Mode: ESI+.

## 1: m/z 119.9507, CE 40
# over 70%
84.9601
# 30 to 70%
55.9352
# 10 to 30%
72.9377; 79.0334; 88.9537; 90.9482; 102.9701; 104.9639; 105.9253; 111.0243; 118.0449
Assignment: Likely inorganic or metal-containing ion. The spectrum may be mixed. It comes off at 4.7 min.

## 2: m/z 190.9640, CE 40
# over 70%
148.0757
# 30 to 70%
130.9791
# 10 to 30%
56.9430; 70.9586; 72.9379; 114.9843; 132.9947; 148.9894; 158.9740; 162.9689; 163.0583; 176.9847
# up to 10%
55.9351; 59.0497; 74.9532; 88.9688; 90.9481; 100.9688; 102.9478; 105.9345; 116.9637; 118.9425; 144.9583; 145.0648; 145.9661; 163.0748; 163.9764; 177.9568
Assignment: Likely inorganic or metal-containing ion. The spectrum may be mixed. It comes off at 4.7 min.

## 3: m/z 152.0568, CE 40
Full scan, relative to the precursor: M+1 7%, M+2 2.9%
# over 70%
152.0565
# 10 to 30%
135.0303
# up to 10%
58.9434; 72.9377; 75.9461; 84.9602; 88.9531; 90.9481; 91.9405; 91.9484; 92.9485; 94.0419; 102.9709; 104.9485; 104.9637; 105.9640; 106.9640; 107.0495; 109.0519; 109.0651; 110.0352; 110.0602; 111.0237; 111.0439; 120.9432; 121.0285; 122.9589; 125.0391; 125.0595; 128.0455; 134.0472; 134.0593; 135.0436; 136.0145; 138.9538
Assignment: Precursor loses NH3 to 135.0303. Fragment formulas: 135.0303 C5H3N4O+, 110.0352 C4H4N3O+, 109.0519 C4H5N4+. Ion formula C5H6N5O+; adduct and structure open. It comes off at 4.7 min.

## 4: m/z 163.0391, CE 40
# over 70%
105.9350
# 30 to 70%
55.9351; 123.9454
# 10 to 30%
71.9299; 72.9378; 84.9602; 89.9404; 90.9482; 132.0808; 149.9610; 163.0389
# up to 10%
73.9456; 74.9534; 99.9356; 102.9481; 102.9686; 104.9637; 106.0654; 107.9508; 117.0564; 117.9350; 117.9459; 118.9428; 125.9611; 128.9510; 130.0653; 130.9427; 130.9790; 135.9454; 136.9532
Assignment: Likely inorganic or metal-containing ion. The spectrum may be mixed. It comes off at 4.7 min.

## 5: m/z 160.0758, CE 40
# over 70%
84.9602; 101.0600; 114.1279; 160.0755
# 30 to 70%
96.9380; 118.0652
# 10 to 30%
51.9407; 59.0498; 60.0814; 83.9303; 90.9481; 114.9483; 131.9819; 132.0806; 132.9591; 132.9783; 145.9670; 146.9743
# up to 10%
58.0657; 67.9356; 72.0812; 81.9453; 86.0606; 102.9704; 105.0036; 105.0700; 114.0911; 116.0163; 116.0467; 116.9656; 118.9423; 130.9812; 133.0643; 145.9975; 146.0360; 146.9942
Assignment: Precursor loses C2H2O to 118.0652. Ion formula probably C10H10NO+. Possibly formed in the source. Some main peaks are unassigned, so the spectrum may be mixed. The spectrum may be mixed. It comes off at 4.7 min.

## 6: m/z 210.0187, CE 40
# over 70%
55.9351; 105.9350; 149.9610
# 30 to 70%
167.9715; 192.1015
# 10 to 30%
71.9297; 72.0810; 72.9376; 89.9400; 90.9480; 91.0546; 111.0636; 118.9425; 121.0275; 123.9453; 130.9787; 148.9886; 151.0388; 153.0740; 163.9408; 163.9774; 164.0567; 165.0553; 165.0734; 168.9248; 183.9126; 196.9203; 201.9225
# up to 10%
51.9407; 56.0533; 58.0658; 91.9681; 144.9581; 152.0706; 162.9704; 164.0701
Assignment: Likely inorganic or metal-containing ion. The spectrum may be mixed. It comes off at 4.7 min.

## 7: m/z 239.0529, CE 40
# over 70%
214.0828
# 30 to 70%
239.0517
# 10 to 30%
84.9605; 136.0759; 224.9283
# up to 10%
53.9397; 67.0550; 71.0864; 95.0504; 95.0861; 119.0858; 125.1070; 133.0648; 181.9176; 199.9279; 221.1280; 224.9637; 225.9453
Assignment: Ion formula probably C9H12NaO6+. This ion alone may not settle the call. The spectrum may be mixed. It comes off at 4.7 min.

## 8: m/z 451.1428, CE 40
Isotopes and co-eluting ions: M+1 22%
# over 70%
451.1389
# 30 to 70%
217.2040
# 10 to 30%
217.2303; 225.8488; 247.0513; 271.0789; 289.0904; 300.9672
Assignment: Precursor loses C6H10O5 to 289.0904, C6H12O6 to 271.0789. It comes off at 4.7 min.

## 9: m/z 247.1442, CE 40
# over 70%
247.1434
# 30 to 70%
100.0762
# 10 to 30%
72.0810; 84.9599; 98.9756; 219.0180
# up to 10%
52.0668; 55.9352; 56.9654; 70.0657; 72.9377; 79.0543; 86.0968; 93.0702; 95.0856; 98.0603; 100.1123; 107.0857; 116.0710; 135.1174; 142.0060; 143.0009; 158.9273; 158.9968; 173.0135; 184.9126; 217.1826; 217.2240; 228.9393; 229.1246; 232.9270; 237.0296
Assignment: Ion formula probably C14H19N2O2+. This scan alone may not settle the call. The spectrum may be mixed. It comes off at 4.7 min.

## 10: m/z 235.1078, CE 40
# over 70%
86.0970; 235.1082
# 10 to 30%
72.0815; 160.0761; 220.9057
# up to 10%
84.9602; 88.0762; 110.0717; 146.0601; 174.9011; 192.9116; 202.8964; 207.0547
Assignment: Ion formula probably C12H15N2O3+. This spectrum alone may not be enough to confirm it. The spectrum may be mixed. It comes off at 4.7 min.

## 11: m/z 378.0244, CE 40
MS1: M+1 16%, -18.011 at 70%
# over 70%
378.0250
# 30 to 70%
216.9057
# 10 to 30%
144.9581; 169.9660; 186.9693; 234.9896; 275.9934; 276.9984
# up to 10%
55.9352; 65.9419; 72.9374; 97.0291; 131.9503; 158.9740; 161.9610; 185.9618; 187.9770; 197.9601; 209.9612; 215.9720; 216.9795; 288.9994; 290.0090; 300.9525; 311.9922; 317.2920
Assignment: Likely inorganic or metal-containing ion. It comes off at 4.7 min.

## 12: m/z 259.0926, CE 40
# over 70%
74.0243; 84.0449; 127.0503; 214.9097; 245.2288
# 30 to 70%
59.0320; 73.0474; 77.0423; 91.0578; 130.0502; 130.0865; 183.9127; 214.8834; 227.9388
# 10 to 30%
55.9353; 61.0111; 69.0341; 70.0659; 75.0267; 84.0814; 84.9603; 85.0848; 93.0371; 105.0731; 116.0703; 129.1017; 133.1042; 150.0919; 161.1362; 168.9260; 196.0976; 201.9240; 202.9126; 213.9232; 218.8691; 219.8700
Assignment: The ion at 130.0502 would be the monomer if this is a proton-bound dimer. Precursor loses C5H7NO3 to 130.0502, C5H8O4 to 127.0503. By mass alone: 130.0502 C5H8NO3+, 127.0503 C5H7N2O2+, 84.0814 C5H10N+, 84.0449 C4H6NO+, 74.0243 C2H4NO2+. Tentative formulas, best first: C10H15N2O6+ (41% of fragment height). The spectrum may be mixed. It comes off at 4.7 min.

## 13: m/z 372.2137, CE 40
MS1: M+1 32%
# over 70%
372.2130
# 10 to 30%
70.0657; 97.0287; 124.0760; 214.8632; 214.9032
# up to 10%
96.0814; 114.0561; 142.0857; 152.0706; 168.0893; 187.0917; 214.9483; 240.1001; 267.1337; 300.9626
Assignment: By mass alone: 97.0287 C5H5O2+, 96.0814 C6H10N+, 70.0657 C4H8N+. It comes off at 4.7 min.

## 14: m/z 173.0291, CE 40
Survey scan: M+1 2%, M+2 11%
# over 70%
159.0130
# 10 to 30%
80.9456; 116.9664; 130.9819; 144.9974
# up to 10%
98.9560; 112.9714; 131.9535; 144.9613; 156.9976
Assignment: Probably not a sample metabolite as such: magnesium adduct ion, MgC4H6N4ONa+. It comes off at 4.7 min.

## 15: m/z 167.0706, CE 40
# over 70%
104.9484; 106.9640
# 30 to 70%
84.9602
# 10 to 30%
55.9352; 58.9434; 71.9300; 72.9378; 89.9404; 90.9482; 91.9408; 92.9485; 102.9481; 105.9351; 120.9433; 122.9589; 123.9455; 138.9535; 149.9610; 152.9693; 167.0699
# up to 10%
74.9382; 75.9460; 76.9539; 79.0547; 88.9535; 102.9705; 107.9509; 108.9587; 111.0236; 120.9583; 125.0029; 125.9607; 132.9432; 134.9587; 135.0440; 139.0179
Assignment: Ion formula probably C9H11O3+. Possibly formed in the source. Some main peaks are unassigned, so the spectrum may be mixed. The spectrum may be mixed. It comes off at 4.7 min.

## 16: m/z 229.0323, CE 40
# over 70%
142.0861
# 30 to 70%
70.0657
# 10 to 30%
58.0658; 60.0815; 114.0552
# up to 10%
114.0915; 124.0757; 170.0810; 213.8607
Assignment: Unassigned. The spectrum may be mixed. It comes off at 4.7 min.

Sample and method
Sample origin: Triticum aestivum
MS platform: Thermo Q Exactive HF-X Orbitrap
This injection: strain: Zhengmai 7698; material: grain; method: positive polarity, C18; extract: 80% methanol; cultivar: ZM7698; chromatography: Reversed phase; Thermo Hypersil GOLD C18 (100 x 2.1mm, 1.9um)
Project: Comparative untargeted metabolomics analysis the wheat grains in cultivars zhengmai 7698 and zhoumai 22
